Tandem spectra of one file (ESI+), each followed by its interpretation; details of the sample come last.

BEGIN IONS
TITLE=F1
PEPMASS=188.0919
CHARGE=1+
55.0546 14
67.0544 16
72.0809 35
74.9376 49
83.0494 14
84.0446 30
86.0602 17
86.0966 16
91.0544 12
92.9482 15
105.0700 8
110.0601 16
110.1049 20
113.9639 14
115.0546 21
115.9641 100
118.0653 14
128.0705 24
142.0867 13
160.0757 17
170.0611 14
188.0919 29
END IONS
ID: Composition C8H14NO4+; not identified further. A better scan would help confirm this. It comes off at 0.2 min.

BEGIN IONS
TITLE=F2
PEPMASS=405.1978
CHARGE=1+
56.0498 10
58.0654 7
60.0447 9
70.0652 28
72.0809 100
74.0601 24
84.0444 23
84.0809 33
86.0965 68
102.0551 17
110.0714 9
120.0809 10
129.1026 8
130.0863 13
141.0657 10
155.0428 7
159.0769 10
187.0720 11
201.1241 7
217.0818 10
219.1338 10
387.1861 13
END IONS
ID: Likely formula C16H28N4O8 ([M+H]+, ion C16H29N4O8+). It comes off at 0.6 min.
Peak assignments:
56.0498 C3H6N+
58.0654 C3H8N+
60.0447 C2H6NO+
70.0652 C4H8N+
72.0809 C4H10N+
74.0601 C3H8NO+
84.0444 C4H6NO+
84.0809 C5H10N+
86.0965 C5H12N+
102.0551 C4H8NO2+
110.0714 C5H8N3+
120.0809 C8H10N+
129.1026 C6H13N2O+
130.0863 C6H12NO2+
141.0657 C6H9N2O2+
159.0769 C6H11N2O3+
187.0720 C7H11N2O4+
201.1241 C9H17N2O3+
217.0818 C8H13N2O5+
219.1338 C9H19N2O4+

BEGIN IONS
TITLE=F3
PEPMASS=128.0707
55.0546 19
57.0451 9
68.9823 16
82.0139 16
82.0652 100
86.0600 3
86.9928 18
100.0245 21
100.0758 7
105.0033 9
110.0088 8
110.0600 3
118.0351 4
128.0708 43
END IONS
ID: Likely formula C6H9NO2 ([M+H]+, ion C6H10NO2+). It comes off at 0.5 min.
Peak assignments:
55.0546 C4H7+ loss of C2H3NO2
82.0652 C5H8N+ loss of CH2O2
100.0758 C5H10NO+ loss of CO
128.0708 C6H10NO2+ (precursor)
Structure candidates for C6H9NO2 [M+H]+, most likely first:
2,3,4,5-tetrahydropyridine-2-carboxylic acid, O=C(O)C1CCCC=N1 (15%)
something else (85%)

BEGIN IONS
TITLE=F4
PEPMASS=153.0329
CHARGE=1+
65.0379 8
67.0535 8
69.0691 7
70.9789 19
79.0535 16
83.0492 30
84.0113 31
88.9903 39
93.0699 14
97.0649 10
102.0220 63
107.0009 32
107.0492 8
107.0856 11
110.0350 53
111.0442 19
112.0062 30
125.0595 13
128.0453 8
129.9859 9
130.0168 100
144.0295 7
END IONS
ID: Likely magnesium adduct ion: MgC5H9N2S+. It comes off at 0.6 min.

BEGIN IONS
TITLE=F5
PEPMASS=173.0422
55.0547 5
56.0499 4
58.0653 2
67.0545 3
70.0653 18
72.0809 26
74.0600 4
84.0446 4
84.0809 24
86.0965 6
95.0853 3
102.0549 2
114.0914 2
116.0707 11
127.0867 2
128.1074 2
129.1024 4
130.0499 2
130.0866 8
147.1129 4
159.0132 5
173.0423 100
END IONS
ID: No confident match or formula. It comes off at 0.4 min.

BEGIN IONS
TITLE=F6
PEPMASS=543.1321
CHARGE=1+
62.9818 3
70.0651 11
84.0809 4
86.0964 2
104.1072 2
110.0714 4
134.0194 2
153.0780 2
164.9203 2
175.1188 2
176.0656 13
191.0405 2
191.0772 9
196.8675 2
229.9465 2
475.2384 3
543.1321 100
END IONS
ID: Small ions: 110.0714 C5H8N3+, 104.1072 C5H14NO+, 86.0964 C5H12N+, 84.0809 C5H10N+, 70.0651 C4H8N+. Possible markers: 110.0714 (histidine immonium), 84.0809 (lysine or pipecolate immonium), 70.0651 (proline immonium). It comes off at 0.4 min.

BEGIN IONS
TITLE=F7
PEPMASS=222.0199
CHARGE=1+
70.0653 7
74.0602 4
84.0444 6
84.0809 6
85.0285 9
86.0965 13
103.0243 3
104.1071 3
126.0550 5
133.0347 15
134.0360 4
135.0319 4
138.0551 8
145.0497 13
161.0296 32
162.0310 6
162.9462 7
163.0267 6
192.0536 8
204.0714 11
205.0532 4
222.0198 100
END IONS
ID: Ion formula probably C5H13KNO4S+. This spectrum alone may not be enough to confirm it. It comes off at 0.4 min.

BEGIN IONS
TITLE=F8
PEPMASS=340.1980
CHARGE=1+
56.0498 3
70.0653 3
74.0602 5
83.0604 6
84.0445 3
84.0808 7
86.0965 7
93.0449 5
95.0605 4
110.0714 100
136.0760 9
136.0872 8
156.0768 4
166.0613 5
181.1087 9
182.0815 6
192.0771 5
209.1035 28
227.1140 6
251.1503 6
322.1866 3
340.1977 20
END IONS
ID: Tentatively CC(C)CC(N)C(=O)NC(Cc1cnc[nH]1)C(=O)NC(C)C(=O)O or a related isomer (C15H25N5O4, [M+H]+). It comes off at 0.7 min.
Peak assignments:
74.0602 C3H8NO+
83.0604 C4H7N2+
84.0808 C5H10N+
86.0965 C5H12N+
93.0449 C5H5N2+
95.0605 C5H7N2+
110.0714 C5H8N3+
136.0760 C8H10NO+
136.0872 C7H10N3+
156.0768 C6H10N3O2+
166.0613 C7H8N3O2+
181.1087 C8H13N4O+
182.0815 C9H12NO3+
192.0771 C9H10N3O2+
209.1035 C9H13N4O2+
227.1140 C9H15N4O3+
251.1503 C12H19N4O2+ loss of C3H7NO2
340.1977 C15H26N5O4+ (precursor)

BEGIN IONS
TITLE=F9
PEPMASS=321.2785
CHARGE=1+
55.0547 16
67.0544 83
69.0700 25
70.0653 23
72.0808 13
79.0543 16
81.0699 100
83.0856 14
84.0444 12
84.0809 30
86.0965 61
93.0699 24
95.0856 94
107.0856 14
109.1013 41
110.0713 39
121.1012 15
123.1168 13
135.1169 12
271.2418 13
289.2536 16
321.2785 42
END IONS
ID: Neutral losses: CH4O to 289.2536. Small ions: 135.1169 C10H15+, 123.1168 C9H15+, 121.1012 C9H13+, 110.0713 C5H8N3+, 109.1013 C8H13+, 107.0856 C8H11+, 95.0856 C7H11+, 93.0699 C7H9+, 86.0965 C5H12N+, 84.0809 C5H10N+, 84.0444 C4H6NO+, 83.0856 C6H11+, 81.0699 C6H9+, 79.0543 C6H7+, 72.0808 C4H10N+, 70.0653 C4H8N+, 69.0700 C5H9+, 67.0544 C5H7+, 55.0547 C4H7+. Possible markers: 110.0713 (histidine immonium), 86.0965 (leucine or isoleucine immonium), 84.0809 (lysine or pipecolate immonium). It comes off at 0.8 min.

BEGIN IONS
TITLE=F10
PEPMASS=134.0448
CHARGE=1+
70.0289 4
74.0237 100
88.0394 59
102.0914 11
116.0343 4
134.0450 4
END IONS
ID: Likely Aspartic acid, NC(CC(=O)O)C(=O)O or a close isomer (C4H7NO4, [M+H]+). Class: Carboxylic acids and derivatives. It comes off at 0.3 min.
Peak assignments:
74.0237 C2H4NO2+ loss of C2H4O2
88.0394 C3H6NO2+ loss of CH2O2
116.0343 C4H6NO3+ loss of H2O
134.0450 C4H8NO4+ (precursor)
Structure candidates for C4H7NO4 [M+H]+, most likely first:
Aspartic acid, NC(CC(=O)O)C(=O)O (48%)
something else (52%)

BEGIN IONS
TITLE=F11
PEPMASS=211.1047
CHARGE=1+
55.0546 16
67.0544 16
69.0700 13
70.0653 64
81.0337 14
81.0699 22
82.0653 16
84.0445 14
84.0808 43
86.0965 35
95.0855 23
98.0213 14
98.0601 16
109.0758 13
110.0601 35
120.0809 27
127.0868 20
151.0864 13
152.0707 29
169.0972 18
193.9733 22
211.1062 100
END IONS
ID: Ion formula probably C8H16N2NaO3+. It comes off at 0.7 min.
Peak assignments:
55.0546 C4H7+
67.0544 C5H7+
69.0700 C5H9+
70.0653 C4H8N+
81.0337 C5H5O+
81.0699 C6H9+
82.0653 C5H8N+
84.0445 C4H6NO+
84.0808 C5H10N+
86.0965 C5H12N+
95.0855 C7H11+
98.0213 C2H5NNaO2+
98.0601 C5H8NO+
109.0758 C6H9N2+
110.0601 C6H8NO+
120.0809 C8H10N+ loss of H6NNaO3
127.0868 C6H11N2O+ loss of C2H5NaO2
151.0864 C8H11N2O+ loss of H5NaO2
152.0707 C8H10NO2+ loss of H6NNaO
169.0972 C8H13N2O2+ loss of H3NaO
211.1062 C8H16N2NaO3+ (precursor)

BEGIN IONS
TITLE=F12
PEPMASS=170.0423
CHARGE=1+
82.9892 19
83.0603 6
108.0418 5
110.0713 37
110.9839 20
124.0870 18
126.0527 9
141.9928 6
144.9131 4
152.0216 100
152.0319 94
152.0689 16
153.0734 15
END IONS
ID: Composition C5H9NNaO4+; not identified further. It comes off at 0.3 min.

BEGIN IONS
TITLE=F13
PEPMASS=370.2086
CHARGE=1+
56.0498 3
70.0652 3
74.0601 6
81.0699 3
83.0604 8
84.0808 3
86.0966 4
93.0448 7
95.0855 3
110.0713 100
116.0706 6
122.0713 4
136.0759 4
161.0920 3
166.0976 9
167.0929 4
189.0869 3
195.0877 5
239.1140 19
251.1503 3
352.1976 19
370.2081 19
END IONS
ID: Tentatively CC(C)CC(N)C(=O)NC(C(=O)NC(Cc1cnc[nH]1)C(=O)O)C(C)O or a related isomer (C16H27N5O5, [M+H]+). It comes off at 0.8 min.
Peak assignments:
74.0601 C3H8NO+
83.0604 C4H7N2+
93.0448 C5H5N2+
110.0713 C5H8N3+
116.0706 C5H10NO2+
122.0713 C6H8N3+
166.0976 C8H12N3O+
195.0877 C8H11N4O2+
239.1140 C10H15N4O3+
352.1976 C16H26N5O4+ loss of H2O
370.2081 C16H28N5O5+ (precursor)

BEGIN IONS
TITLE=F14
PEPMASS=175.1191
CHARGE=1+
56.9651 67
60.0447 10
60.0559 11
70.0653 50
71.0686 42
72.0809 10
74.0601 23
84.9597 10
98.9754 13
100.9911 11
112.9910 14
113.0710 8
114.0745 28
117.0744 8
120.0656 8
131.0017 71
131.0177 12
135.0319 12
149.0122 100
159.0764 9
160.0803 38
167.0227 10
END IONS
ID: Ion formula probably C6H15N4O2+. Much of the strong signal is not assigned to this ion. It comes off at 0.4 min.

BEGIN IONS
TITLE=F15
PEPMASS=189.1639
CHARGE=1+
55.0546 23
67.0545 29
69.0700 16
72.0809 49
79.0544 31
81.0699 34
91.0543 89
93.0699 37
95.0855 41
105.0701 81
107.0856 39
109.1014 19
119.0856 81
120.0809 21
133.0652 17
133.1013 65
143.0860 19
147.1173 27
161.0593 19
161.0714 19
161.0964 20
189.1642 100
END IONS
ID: Neutral losses: C3H6 to 147.1173, C4H8 to 133.1013. Small ions: 147.1173 C11H15+, 133.1013 C10H13+, 119.0856 C9H11+, 109.1014 C8H13+, 107.0856 C8H11+, 105.0701 C8H9+, 95.0855 C7H11+, 93.0699 C7H9+, 91.0543 C7H7+, 81.0699 C6H9+, 79.0544 C6H7+, 69.0700 C5H9+, 67.0545 C5H7+, 55.0546 C4H7+. Possible markers: 91.0543 (benzyl or tropylium). It comes off at 0.2 min.

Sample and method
Species: Mus musculus
MS platform: Q Exactive
Material: colon contents
Treatment: uninfected control
Method: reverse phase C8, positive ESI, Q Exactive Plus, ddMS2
Time: 89 days post infection
Project: Mice GIMap Large-Intestine Positive
Accession: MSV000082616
